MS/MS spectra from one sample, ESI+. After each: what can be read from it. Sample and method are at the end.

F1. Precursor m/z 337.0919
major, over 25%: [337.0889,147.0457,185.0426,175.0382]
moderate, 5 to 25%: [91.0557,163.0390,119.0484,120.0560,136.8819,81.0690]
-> Precursor loses C6H10O5 to 175.0382. Fragments with one fitting formula: 91.0557 C7H7+. Commonly read as 91.0557 (benzyl or tropylium), though other structures fit.

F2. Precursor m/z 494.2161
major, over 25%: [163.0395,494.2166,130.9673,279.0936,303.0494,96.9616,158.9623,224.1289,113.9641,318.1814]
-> Ion C20H36N3O9S+, likely [M+H]+ of C20H35N3O9S; structure open. A better scan would help confirm this. Estimated probability 0.86.
Ranked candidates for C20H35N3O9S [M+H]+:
- 14% NC(CCC(=O)NC(CSC(CCCCCCCO)CC(=O)O)C(=O)NCC(=O)O)C(=O)O (in silico)
- 86% other
Peak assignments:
- 494.2166 = C20H36N3O9S+ precursor
- 318.1814 = C17H24N3O3+
- 224.1289 = C12H18NO3+
- 163.0395 = C9H7O3+
- 158.9623 = C4HNO4S+•
- 130.9673 = C3HNO3S+•
- 113.9641 = C3NO2S+

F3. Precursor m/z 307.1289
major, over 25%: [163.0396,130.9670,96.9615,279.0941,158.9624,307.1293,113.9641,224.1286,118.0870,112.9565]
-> Fragments with one fitting formula: 118.0870 C5H12NO2+.

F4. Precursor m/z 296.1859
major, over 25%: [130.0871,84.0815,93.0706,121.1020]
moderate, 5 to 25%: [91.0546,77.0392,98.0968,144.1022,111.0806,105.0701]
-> Ion C16H26NO4+, likely [M+H]+ of C16H25NO4; structure open. Estimated probability 0.71.
Peak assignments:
- 144.1022 = C7H14NO2+
- 130.0871 = C6H12NO2+
- 121.1020 = C9H13+
- 111.0806 = C7H11O+
- 105.0701 = C8H9+
- 98.0968 = C6H12N+
- 93.0706 = C7H9+
- 91.0546 = C7H7+
- 84.0815 = C5H10N+
- 77.0392 = C6H5+

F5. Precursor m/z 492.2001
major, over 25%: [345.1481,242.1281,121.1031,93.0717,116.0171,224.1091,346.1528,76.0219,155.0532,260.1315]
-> Fragments with one fitting formula: 121.1031 C9H13+.

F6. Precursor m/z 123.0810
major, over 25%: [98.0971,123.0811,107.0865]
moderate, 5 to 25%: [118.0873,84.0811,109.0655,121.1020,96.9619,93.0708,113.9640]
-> Precursor loses CH2O to 93.0708. Fragments with one fitting formula: 107.0865 C8H11+, 93.0708 C7H9+.

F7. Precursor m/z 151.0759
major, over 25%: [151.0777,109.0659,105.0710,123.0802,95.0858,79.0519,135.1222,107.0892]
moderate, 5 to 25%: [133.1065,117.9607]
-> Ion C9H11O2+, likely [M+H]+ of C9H10O2; structure open. Estimated probability 0.86.
Ranked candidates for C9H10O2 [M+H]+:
- 28% Phenethyl formate, O=COCCc1ccccc1
- 72% other
Peak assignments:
- 151.0777 = C9H11O2+ precursor
- 123.0802 = C8H11O+ loss of CO
- 109.0659 = C7H9O+ loss of C2H2O
- 105.0710 = C8H9+ loss of CH2O2
- 95.0858 = C7H11+ loss of C2O2

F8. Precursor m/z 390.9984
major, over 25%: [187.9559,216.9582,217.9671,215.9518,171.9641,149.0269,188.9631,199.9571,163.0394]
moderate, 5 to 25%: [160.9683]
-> Unknown.

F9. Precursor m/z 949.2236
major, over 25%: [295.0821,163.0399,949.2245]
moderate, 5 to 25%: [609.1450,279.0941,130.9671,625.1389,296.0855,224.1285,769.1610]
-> Ion C42H45O25+, likely [M+H]+ of C42H44O25; structure open. Estimated probability 0.75.
Peak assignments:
- 949.2245 = C42H45O25+ precursor
- 769.1610 = C36H33O19+
- 609.1450 = C27H29O16+
- 295.0821 = C14H15O7+
- 163.0399 = C9H7O3+

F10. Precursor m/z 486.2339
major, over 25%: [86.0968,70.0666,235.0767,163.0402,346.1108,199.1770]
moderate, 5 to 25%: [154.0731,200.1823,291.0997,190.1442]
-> Fragments with one fitting formula: 86.0968 C5H12N+, 70.0666 C4H8N+. Commonly read as 86.0968 (leucine or isoleucine immonium), 70.0666 (proline immonium), though other structures fit.

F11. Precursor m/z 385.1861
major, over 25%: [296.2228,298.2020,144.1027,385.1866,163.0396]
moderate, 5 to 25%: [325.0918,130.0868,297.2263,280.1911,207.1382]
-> The ion is C19H29O8+. A better scan would help confirm this. Some main peaks are unassigned, so the spectrum may be mixed.

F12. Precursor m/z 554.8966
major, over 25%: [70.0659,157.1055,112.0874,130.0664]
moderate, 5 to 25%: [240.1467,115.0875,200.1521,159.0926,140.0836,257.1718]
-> Fragments with one fitting formula: 159.0926 C10H11N2+, 130.0664 C9H8N+, 115.0875 C5H11N2O+, 70.0659 C4H8N+. Commonly read as 159.0926 (tryptophan immonium), 130.0664 (indole methylene), 70.0659 (proline immonium), though other structures fit.

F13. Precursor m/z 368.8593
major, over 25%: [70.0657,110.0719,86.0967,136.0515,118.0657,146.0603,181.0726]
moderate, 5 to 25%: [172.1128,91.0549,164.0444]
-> Fragments with one fitting formula: 118.0657 C8H8N+, 91.0549 C7H7+, 86.0967 C5H12N+, 70.0657 C4H8N+. Commonly read as 91.0549 (benzyl or tropylium), 86.0967 (leucine or isoleucine immonium), 70.0657 (proline immonium), though other structures fit.

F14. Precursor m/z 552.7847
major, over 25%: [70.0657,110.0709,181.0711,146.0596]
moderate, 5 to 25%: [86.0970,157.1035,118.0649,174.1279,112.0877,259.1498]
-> Fragments with one fitting formula: 86.0970 C5H12N+, 70.0657 C4H8N+. Commonly read as 86.0970 (leucine or isoleucine immonium), 70.0657 (proline immonium), though other structures fit.

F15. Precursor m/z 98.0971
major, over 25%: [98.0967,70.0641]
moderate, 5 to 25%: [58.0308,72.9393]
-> Ion formula probably C6H12N+. Possibly formed in the source.

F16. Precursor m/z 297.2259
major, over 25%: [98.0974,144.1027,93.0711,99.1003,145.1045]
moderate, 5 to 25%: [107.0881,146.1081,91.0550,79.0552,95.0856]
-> Fragments with one fitting formula: 98.0974 C6H12N+, 95.0856 C7H11+, 93.0711 C7H9+, 91.0550 C7H7+, 79.0552 C6H7+. Commonly read as 91.0550 (benzyl or tropylium), though other structures fit.

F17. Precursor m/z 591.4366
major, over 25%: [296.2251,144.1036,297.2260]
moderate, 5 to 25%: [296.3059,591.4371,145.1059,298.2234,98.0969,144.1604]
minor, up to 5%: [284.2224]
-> Ion formula probably C34H59N2O6+. A better scan would help confirm this. Estimated probability 0.82.
Peak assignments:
- 591.4371 = C34H59N2O6+ precursor
- 296.2251 = C17H30NO3+
- 284.2224 = C16H30NO3+
- 144.1036 = C7H14NO2+
- 98.0969 = C6H12N+

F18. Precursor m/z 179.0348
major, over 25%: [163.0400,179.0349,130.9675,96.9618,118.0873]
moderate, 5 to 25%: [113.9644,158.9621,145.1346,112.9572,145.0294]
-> Ion C9H7O4+, likely [M+H]+ of C9H6O4; structure open.

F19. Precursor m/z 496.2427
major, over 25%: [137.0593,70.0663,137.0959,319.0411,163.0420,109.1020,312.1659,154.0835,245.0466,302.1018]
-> Fragments with one fitting formula: 109.1020 C8H13+, 70.0663 C4H8N+. Commonly read as 70.0663 (proline immonium), though other structures fit.

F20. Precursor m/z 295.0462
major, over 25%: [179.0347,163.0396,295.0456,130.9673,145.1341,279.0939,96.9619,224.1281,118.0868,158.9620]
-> The ion is C13H11O8+. A better scan would help confirm this. Some main peaks are unassigned, so the spectrum may be mixed.

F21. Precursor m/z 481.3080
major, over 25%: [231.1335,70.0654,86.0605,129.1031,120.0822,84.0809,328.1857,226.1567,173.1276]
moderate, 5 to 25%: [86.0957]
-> Fragments with one fitting formula: 120.0822 C8H10N+, 86.0957 C5H12N+, 86.0605 C4H8NO+, 84.0809 C5H10N+, 70.0654 C4H8N+. Commonly read as 120.0822 (phenylalanine immonium), 86.0957 (leucine or isoleucine immonium), 84.0809 (lysine or pipecolate immonium), though other structures fit.

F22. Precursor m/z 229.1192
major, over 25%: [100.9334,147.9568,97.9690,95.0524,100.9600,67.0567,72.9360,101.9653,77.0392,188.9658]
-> Fragments with one fitting formula: 77.0392 C6H5+.

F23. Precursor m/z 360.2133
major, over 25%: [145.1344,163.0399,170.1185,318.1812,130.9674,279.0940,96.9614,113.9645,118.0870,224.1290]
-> [M+H]+ of C16H29N3O6; a weak lead is Asp-Leu-Ile, CCC(C)C(NC(=O)C(CC(C)C)NC(=O)C(N)CC(=O)O)C(=O)O or something close to it. Likely class: Polypeptides. A better scan would help confirm this. Estimated probability 0.51.
Ranked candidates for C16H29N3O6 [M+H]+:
- 10% Asp-Ile-Ile, CCC(C)C(NC(=O)C(NC(=O)C(N)CC(=O)O)C(C)CC)C(=O)O
- 7% Asp-Leu-Ile, CCC(C)C(NC(=O)C(CC(C)C)NC(=O)C(N)CC(=O)O)C(=O)O
- 7% Asp-Leu-Leu, CC(C)CC(NC(=O)C(CC(C)C)NC(=O)C(N)CC(=O)O)C(=O)O
- 7% Asp-Ile-Leu, CCC(C)C(NC(=O)C(N)CC(=O)O)C(=O)NC(CC(C)C)C(=O)O
- 69% other
Peak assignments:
- 224.1290 = C12H18NO3+
- 170.1185 = C9H16NO2+
- 163.0399 = C9H7O3+
- 145.1344 = C7H17N2O+
- 118.0870 = C5H12NO2+

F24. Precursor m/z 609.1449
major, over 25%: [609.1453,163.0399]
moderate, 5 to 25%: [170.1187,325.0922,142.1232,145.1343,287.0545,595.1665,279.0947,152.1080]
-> The ion is C27H29O16+. A better scan would help confirm this.

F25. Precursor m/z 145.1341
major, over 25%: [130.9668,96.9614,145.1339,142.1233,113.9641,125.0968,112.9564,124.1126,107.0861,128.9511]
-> Ion C7H17N2O+, likely [M+H]+ of C7H16N2O; structure open. Some main peaks are unassigned, so the spectrum may be mixed.

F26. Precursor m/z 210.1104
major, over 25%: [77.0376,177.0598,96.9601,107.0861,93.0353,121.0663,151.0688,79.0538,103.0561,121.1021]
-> Ion formula probably C9H17NNaO3+. This ion alone may not settle the call.

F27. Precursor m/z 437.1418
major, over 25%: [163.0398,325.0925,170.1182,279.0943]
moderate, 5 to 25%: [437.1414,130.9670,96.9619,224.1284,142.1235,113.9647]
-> No confident match or formula.

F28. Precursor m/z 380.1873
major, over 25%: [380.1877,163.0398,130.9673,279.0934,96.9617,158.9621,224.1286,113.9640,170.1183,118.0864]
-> Fragments with one fitting formula: 118.0864 C5H12NO2+.

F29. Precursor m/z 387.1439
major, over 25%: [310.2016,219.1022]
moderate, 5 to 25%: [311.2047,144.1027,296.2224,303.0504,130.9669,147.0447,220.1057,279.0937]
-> Ion formula probably C21H23O7+. A better scan would help confirm this. Some main peaks are unassigned, so the spectrum may be mixed.

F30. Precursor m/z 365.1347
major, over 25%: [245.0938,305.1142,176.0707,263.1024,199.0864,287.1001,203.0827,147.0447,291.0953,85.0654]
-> Precursor loses C2H4O2 to 305.1142, C6H10O5 to 203.0827.

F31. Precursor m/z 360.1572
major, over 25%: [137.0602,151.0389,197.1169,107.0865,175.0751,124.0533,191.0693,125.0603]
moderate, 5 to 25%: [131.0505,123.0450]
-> Fragments with one fitting formula: 107.0865 C8H11+. Formula candidates: C18H22N3O5+ (92% of fragment height).

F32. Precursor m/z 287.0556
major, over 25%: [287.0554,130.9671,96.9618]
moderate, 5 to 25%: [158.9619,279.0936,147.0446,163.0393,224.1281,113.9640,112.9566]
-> The ion is C15H11O6+. Possibly formed in the source. Some main peaks are unassigned, so the spectrum may be mixed.

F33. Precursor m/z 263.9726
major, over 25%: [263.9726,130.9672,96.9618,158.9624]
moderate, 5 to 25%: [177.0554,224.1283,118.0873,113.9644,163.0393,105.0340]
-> Likely iron adduct ion: FeC10H8O5+. Estimated probability 0.81.

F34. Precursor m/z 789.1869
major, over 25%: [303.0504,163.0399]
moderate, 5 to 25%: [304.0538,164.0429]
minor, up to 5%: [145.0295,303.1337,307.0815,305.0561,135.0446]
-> [M+H]+ of C36H36O20; a weak lead is O=C(C=Cc1ccc(O)c(O)c1)OCC1OC(Oc2c(-c3ccc(O)c(O)c3)oc3cc(O)cc(O)c3c2=O)C(OC2OC(CO)C(O)C(O)C2O)C(O)C1O or something close to it. Estimated probability 0.52.
Ranked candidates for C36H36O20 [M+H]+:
- 6% quercetin 3-O-[(6-O-caffeoyl-glucosyl)-(1->2)-glucoside], O=C(C=Cc1ccc(O)c(O)c1)OCC1OC(OC2C(Oc3c(-c4ccc(O)c(O)c4)oc4cc(O)cc(O)c4c3=O)OC(CO)C(O)C2O)C(O)C(O)C1O
- 4% O=C(C=Cc1ccc(O)c(O)c1)OCC1OC(Oc2cc(-c3oc4cc(O)cc(O)c4c(=O)c3OC3OC(CO)C(O)C(O)C3O)ccc2O)C(O)C(O)C1O
- 3% O=C(C=Cc1ccc(O)c(O)c1)OCC1OC(Oc2c(-c3ccc(O)c(O)c3)oc3cc(O)cc(O)c3c2=O)C(OC2OC(CO)C(O)C(O)C2O)C(O)C1O
- 87% other
Peak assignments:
- 303.0504 = C15H11O7+
- 163.0399 = C9H7O3+
- 145.0295 = C9H5O2+
